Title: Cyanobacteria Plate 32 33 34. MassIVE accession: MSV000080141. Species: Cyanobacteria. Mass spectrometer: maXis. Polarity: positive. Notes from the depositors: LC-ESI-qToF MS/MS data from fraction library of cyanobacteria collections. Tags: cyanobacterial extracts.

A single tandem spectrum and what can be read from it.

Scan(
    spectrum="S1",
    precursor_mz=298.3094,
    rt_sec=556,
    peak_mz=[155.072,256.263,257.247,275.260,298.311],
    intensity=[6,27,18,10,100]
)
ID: Ion C19H40NO+, likely [M+H]+ of C19H39NO; structure open.
